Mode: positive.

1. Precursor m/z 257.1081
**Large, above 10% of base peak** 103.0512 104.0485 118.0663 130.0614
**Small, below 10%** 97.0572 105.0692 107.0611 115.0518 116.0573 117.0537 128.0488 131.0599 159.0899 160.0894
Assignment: Low-mass fragments fit 128.0488 C9H6N+, 117.0537 C5H9O3+, 105.0692 C8H9+, 104.0485 C7H6N+. No confident formula. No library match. RT 13.1 min.

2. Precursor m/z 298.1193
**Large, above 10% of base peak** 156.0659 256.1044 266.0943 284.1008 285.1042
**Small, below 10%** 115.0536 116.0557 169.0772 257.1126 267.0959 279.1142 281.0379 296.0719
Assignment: Ion formula probably C16H16N3O3+. RT 13.2 min.
Peak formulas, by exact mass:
115.0536 = C9H7+
156.0659 = C7H10NO3+
284.1008 = C15H14N3O3+ loss of CH2

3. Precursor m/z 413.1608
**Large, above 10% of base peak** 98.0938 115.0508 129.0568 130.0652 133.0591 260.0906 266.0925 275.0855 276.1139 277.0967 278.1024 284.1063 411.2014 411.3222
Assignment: Low-mass fragments fit 130.0652 C9H8N+. No confident formula. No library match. RT 13.2 min.

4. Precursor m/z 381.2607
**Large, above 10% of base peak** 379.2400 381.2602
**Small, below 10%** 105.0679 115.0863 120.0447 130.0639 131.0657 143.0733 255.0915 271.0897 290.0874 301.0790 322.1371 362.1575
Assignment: Low-mass fragments fit 115.0863 C5H11N2O+. No confident formula. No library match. RT 13.3 min.

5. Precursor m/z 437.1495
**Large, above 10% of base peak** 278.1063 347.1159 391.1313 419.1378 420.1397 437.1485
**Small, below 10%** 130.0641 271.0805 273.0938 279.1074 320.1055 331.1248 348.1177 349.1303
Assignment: Mass differences fit H2O to 419.1378. Low-mass fragments fit 130.0641 C9H8N+. Ranked ion formulas (unconfirmed): C19H25N4O6S+, score 0.17. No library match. RT 13.4 min.

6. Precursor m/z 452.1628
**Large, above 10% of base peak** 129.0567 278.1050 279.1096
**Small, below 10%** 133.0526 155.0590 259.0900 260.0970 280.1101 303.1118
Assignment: Ranked ion formulas (unconfirmed): C24H26N3O4S+, score 0.13. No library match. RT 13.5 min.

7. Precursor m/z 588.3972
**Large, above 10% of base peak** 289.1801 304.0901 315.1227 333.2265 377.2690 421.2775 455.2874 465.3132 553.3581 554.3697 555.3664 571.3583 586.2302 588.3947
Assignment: Mass differences fit H2O + NH3 to 553.3581. No confident formula. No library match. RT 13.5 min.

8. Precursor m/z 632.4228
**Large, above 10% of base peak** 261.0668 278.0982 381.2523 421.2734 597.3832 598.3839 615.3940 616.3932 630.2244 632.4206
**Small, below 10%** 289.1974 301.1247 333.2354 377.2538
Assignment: Mass differences fit NH3 to 615.3940, H2O + NH3 to 597.3832. Ranked ion formulas (unconfirmed): C35H58N3O7+, score 0.13. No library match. RT 13.6 min.

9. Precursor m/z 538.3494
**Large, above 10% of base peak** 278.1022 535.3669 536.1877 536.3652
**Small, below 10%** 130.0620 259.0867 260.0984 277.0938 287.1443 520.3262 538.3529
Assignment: Ion formula probably C31H49NNaO5+. This ion alone may not settle the call. Some main peaks are unassigned, so the spectrum may be mixed. RT 13.6 min.

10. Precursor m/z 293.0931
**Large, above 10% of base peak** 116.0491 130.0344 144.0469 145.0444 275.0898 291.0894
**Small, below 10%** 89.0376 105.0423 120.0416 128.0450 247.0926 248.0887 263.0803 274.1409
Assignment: Low-mass fragments fit 116.0491 C8H6N+, 89.0376 C7H5+. No confident formula. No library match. RT 13.6 min.

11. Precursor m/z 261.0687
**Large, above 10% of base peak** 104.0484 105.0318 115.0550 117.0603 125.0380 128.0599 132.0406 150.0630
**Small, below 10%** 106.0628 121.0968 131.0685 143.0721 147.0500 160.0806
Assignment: Low-mass fragments fit 104.0484 C7H6N+. No confident formula. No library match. RT 13.6 min.

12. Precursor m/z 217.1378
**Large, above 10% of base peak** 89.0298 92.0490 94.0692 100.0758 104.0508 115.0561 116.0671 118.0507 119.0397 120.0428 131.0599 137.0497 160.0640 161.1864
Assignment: Low-mass fragments fit 100.0758 C5H10NO+. No confident formula. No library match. RT 13.7 min.

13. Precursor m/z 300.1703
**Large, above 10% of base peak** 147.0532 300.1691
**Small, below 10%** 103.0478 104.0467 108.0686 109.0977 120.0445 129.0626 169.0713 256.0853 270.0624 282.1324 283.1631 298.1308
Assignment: Ion C17H22N3O2+, likely [M+H]+ of C17H21N3O2; structure open. RT 13.7 min.

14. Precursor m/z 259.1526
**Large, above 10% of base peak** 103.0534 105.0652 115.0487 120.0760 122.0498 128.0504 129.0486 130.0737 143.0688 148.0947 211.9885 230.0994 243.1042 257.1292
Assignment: Low-mass fragments fit 103.0534 C8H7+. No confident formula. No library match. RT 13.8 min.

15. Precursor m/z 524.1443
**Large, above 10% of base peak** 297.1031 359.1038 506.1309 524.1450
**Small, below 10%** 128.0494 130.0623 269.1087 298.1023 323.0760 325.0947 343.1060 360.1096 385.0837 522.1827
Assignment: Mass differences fit H2O to 506.1309. Low-mass fragments fit 128.0494 C9H6N+. No confident formula. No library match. RT 13.9 min.

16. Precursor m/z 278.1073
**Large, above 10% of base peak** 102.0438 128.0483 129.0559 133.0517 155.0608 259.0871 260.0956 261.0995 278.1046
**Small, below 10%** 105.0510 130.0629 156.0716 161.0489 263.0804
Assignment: Mass differences fit H2O to 260.0956. No confident formula. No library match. RT 14.0 min.

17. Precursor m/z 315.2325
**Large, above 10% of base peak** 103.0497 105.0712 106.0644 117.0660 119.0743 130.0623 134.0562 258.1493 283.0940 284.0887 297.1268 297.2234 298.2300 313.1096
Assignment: Ion formula probably C21H31O2+. Some main peaks are unassigned, so the spectrum may be mixed. RT 14.1 min.

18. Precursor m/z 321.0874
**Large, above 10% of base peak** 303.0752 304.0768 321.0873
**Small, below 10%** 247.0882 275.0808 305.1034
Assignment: Mass differences fit H2O to 303.0752. Ranked ion formulas (unconfirmed): C15H14FN2O5+, score 0.65. The first would be C15H13FN2O5 as [M+H]+. Assuming C15H14FN2O5+: main product ions: 303.0752 C15H12FN2O4+, 275.0808 C14H12FN2O3+, 247.0882 C13H12FN2O2+. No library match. RT 14.1 min.

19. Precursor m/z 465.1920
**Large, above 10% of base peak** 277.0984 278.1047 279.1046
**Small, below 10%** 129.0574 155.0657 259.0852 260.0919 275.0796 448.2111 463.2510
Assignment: Ion formula probably C28H25N4O3+. RT 14.1 min.
Peak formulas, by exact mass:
259.0852 = C17H11N2O+
275.0796 = C17H11N2O2+
277.0984 = C22H13+
278.1047 = C17H14N2O2+•
279.1046 = C21H13N+•

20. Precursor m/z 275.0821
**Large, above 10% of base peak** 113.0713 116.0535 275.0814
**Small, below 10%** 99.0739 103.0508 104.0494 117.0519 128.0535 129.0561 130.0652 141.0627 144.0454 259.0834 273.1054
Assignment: Ion formula probably C17H11N2O2+. This ion alone may not settle the call. RT 14.2 min.

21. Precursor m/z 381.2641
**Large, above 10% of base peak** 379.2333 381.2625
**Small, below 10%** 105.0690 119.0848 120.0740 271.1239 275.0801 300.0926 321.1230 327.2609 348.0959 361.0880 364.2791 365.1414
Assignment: Low-mass fragments fit 119.0848 C9H11+, 105.0690 C8H9+. No confident formula. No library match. RT 14.2 min.

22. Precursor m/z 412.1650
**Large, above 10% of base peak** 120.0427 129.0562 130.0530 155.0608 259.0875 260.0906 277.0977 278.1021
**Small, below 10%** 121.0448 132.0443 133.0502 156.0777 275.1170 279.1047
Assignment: No confident formula. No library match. RT 14.2 min.

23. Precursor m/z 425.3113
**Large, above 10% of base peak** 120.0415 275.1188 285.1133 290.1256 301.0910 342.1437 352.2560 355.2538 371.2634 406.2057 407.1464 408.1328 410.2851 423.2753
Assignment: No confident formula. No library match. RT 14.3 min.

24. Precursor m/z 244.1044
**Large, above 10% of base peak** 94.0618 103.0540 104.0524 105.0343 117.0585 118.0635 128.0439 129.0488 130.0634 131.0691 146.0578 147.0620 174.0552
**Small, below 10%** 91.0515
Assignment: Low-mass fragments fit 103.0540 C8H7+. No confident formula. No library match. RT 14.4 min.

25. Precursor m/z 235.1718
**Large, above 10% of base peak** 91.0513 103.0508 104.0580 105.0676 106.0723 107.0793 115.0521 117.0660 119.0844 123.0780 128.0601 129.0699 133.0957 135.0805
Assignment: No confident formula. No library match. RT 14.5 min.

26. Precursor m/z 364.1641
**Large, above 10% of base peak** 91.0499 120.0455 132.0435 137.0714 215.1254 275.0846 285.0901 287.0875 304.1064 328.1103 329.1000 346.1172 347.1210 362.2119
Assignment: No confident formula. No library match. RT 14.6 min.

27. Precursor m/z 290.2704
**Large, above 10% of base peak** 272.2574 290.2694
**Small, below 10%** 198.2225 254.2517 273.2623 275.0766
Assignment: Mass differences fit H2O to 272.2574. Ranked ion formulas (unconfirmed): C16H36NO3+, score 0.59. The first would be C16H35NO3 as [M+H]+. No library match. RT 14.6 min.

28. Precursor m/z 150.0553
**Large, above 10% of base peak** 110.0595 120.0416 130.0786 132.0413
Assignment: Ion C8H8NO2+, likely [M+H]+ of C8H7NO2; structure open. RT 14.6 min.

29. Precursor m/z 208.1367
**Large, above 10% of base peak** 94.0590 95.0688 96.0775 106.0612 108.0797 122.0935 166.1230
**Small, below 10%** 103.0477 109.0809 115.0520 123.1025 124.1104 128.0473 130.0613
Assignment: No confident formula. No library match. RT 14.6 min.

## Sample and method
Organism or sample type: Streptomyces
Instrument: micrOTOF-Q II
Preparation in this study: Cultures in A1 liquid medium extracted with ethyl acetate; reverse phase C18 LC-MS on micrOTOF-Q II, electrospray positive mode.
Insecticidal activity class: C
Material: bacterial culture extract
Extract: ethyl acetate
Medium: A1 liquid medium
Method: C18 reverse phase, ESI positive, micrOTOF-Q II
Setting: deep sea
Dataset: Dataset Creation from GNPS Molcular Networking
